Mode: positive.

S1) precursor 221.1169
>25%: 221.1185 [precursor], 165.0539 [C9H9O3+ loss of C4H8], 137.0608 [C8H9O2+ loss of C5H8O]. 5-25%: 125.0781, 193.0859 [C11H13O3+ loss of C2H4], 175.1094 [C12H15O+ loss of CH2O2], 107.0482 [C7H7O+ loss of C6H10O2], 125.0603 [C7H9O2+ loss of C6H8O], 99.0437 [C5H7O2+ loss of C8H10O], 196.0138, 178.1223, 191.1462, 101.0559, 145.1002 [C11H13+ loss of C2H4O3], 151.1116 [C10H15O+ loss of C3H2O2], 154.9872, 187.1493, 111.0427 [C6H7O2+ loss of C7H10O], 167.1038, 141.0038, 99.9240, 135.0469, 209.0076, 166.0570, 193.1286, 197.9779, 137.1459.
Annotation?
Tentative composition C13H17O3+. It comes off at 540 s.

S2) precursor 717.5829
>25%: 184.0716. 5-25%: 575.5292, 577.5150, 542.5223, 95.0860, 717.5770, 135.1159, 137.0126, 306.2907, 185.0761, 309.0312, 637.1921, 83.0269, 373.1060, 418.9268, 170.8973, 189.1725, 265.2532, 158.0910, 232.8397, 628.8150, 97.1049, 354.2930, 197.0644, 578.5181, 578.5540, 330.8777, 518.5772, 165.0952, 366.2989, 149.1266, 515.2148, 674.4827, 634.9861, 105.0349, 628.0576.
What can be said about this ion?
Small ions: 149.1266 C6H17N2O2+, 95.0860 C7H11+. It comes off at 639 s.

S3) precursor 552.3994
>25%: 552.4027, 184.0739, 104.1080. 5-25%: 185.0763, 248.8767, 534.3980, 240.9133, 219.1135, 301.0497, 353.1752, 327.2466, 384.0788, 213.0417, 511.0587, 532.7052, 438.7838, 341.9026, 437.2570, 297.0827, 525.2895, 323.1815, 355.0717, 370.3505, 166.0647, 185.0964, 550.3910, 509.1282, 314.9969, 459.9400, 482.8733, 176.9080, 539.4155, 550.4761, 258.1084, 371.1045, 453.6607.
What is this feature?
Tentative composition C28H59NO7P+. This scan alone may not settle the call. It comes off at 633 s.

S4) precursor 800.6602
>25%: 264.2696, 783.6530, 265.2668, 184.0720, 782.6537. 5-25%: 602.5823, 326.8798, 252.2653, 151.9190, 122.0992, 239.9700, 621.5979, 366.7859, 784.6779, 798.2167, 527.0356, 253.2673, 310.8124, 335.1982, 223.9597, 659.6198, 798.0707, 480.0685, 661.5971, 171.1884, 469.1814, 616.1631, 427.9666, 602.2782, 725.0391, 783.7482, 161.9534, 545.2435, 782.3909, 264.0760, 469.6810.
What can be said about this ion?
A weak lead: HexCer 40:1;O3, C46H89NO9, [M+H]+. Some main peaks are unassigned, so the spectrum may be mixed. It comes off at 583 s.

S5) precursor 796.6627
>25%: 264.2662 [C18H34N+], 782.6418 [C46H89NO6P+ loss of CH2], 620.5947. 5-25%: 252.2655 [C17H34N+], 282.2822, 474.2241, 783.6554, 602.5852 [C40H76NO2+ loss of C7H15O4P], 388.3407, 247.2361, 221.1928, 346.2794, 783.5922, 264.3062, 753.9799, 184.0760 [C12H10NO+], 603.5910, 211.1108, 211.2032 [C14H27O+], 252.2986, 348.2686, 266.2773, 353.2573, 251.2499, 356.3464, 265.2742, 338.3460, 450.3093, 556.6469, 590.5892 [C39H76NO2+], 565.1160, 566.1467, 546.1723, 520.5347, 248.0964, 610.3251.
Annotation?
Tentative composition C47H91NO6P+. Another ion of the same compound would help confirm this. It comes off at 696 s.

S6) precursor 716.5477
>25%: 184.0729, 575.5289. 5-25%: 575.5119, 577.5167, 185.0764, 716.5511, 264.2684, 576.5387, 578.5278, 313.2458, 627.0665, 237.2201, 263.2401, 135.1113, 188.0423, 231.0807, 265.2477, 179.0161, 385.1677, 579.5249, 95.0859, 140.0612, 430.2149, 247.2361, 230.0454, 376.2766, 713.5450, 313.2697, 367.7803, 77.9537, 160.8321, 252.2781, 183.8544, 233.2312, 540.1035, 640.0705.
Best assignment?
Mass differences fit C2H8NO4P to 575.5289. Small ions: 95.0859 C7H11+. It comes off at 708 s.

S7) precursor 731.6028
>25%: 184.0733, 731.6044 [precursor]. 5-25%: 654.1173, 675.0297, 588.5222, 713.6721, 474.3407, 324.8594, 422.9928, 694.2740, 572.1548, 507.0980, 125.0111, 686.2782, 728.6294, 376.0374, 435.9316, 419.0364, 573.2489, 185.0775, 394.3018, 672.1870, 643.9959, 512.7089, 659.2061, 717.4528, 696.8849, 308.2871, 453.1481. <5%: 341.2263, 420.9796, 705.9822, 728.1198, 409.2308, 590.5880 [C39H76NO2+ loss of C2H8NO4P], 626.1506.
Identity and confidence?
Tentative composition C41H84N2O6P+. This scan alone may not settle the call. It comes off at 573 s.

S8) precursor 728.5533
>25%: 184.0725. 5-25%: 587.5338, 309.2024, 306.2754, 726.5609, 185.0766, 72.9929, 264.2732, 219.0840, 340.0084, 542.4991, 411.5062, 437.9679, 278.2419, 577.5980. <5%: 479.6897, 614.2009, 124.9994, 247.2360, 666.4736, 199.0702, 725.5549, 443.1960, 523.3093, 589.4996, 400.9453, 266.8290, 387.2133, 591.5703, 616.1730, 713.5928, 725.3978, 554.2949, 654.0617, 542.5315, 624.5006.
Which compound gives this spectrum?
Mass differences fit C2H8NO4P to 587.5338. Small ions: 72.9929 C2HO3+. It comes off at 646 s.

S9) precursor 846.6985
>25%: 684.6505 [C42H86NO5+ loss of C6H10O5], 685.6492 [C46H85O3+ loss of C2H11NO7], 282.2766 [C18H36NO+], 300.2878 [C18H38NO2+], 184.0781, 666.6336 [C42H84NO4+ loss of C6H12O6]. 5-25%: 292.3008 [C20H38N+], 318.2980 [C18H40NO3+], 252.2645, 648.6273 [C42H82NO3+ loss of C6H14O7], 264.2632, 328.3210 [C20H42NO2+], 686.6591 [C42H88NO5+ loss of C6H8O5], 667.6277 [C42H83O5+ loss of C6H13NO5], 265.2533 [C18H33O+], 197.1257, 301.2937, 788.5189, 668.6921 [C43H90NO3+ loss of C5H6O7], 266.9977, 169.0959, 310.3114 [C20H40NO+], 580.0847, 846.6951 [precursor], 107.0882, 278.2982, 301.1426 [C18H21O4+], 585.5362, 253.2799, 605.3113, 311.3277 [C21H43O+], 247.2404 [C18H31+], 283.2824, 319.3120, 667.6649 [C43H87O4+ loss of C5H9NO6], 616.9132.
Which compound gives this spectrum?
Tentative composition C48H96NO10+. It comes off at 693 s.

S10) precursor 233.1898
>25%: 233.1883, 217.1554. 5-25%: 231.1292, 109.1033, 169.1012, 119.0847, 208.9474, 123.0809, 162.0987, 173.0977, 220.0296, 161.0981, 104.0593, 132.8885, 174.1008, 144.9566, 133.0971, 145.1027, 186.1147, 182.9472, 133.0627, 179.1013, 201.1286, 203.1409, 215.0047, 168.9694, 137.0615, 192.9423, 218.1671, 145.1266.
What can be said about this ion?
Tentative composition C16H25O+. The call may need more than this one scan. Some main peaks are unassigned, so the spectrum may be mixed. It comes off at 508 s.

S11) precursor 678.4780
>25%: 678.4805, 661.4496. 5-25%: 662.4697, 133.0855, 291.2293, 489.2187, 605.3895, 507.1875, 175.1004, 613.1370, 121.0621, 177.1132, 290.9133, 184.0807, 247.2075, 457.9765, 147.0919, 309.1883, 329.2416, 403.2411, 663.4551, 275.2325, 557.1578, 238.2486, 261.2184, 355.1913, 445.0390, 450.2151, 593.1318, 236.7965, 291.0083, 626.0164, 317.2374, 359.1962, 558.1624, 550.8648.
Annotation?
Tentative composition C35H68NO11+. This scan alone may not settle the call. It comes off at 609 s.

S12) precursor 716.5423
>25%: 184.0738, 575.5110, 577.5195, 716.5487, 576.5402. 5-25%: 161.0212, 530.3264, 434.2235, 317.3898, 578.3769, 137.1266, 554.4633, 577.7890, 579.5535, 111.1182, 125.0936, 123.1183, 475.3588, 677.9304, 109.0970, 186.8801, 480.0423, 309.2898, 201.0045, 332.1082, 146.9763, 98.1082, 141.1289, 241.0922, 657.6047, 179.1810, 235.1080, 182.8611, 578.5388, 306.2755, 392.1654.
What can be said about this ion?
Small ions: 141.1289 C9H17O+, 123.1183 C9H15+, 111.1182 C8H15+. It comes off at 674 s.

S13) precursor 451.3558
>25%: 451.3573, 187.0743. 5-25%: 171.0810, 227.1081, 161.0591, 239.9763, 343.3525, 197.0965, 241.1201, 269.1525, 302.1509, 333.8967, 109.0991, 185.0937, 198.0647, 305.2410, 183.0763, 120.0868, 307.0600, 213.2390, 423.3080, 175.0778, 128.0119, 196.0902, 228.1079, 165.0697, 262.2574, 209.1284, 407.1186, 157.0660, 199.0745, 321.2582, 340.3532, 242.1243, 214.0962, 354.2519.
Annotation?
Ranked ion formulas (unconfirmed): C29H48NaO2+ 0.12. It comes off at 599 s.

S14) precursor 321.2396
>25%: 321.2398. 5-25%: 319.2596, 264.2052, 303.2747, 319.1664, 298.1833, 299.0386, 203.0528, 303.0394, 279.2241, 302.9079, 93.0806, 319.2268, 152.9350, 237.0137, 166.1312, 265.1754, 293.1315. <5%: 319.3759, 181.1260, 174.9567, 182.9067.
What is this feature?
Tentative composition C18H34NaO3+. Another ion of the same compound would help confirm this. It comes off at 647 s.

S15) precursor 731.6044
>25%: 184.0723 [C5H15NO4P+], 731.6031 [precursor]. 5-25%: 587.5540, 124.9976 [C4HN2O3+], 185.0741, 183.0815 [C13H11O+], 308.2871, 184.0981 [C9H14NO3+], 214.9724, 281.0973, 414.2323. <5%: 379.9523, 419.1869, 506.7174, 488.0893, 687.0229, 191.1432 [C13H19O+], 400.8972, 644.4629, 713.5976 [C41H82N2O5P+ loss of H2O], 333.8019, 714.5803 [C41H81NO6P+ loss of NH3], 729.5663, 590.5734, 692.1385, 405.0233, 486.0887, 488.9812, 591.5641, 639.3862, 276.9699, 478.2189, 729.4773, 723.9952, 468.1268, 506.1851.
Best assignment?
Tentative composition C41H84N2O6P+. Likely class: Sphingolipids. It comes off at 618 s.

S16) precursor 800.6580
>25%: 264.2685 [C18H34N+], 782.6437 [C46H88NO8+ loss of H2O], 252.2691 [C17H34N+]. 5-25%: 265.2730, 620.5916 [C40H78NO3+ loss of C6H12O6], 615.7089, 783.6560, 252.3032, 602.5858 [C40H76NO2+ loss of C6H14O7], 149.1313 [C11H17+], 783.6947, 184.1023, 216.0550, 121.0973, 616.1802, 725.5526, 264.3021, 266.2812 [C18H36N+], 638.6224 [C44H80NO+ loss of C2H10O8], 282.2807 [C18H36NO+], 318.2436 [C20H32NO2+], 140.0517, 184.0726, 520.5342, 253.2699, 448.2570 [C21H38NO9+], 572.5779 [C39H74NO+], 644.9525, 782.5582, 773.3591, 283.2811, 337.1077, 734.9477, 95.0819, 782.7574, 596.1370.
Which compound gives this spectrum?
A weak lead: HexCer 40:1;O3, C46H89NO9, [M+H]+. It comes off at 618 s.

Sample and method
Source given for the study: mixed oral bacterial isolates
MS platform: maXis
Preparation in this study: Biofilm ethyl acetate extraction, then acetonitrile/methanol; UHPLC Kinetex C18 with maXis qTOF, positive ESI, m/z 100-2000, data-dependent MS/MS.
Sample: material: biofilm extract; medium: SHI medium with sucrose
Data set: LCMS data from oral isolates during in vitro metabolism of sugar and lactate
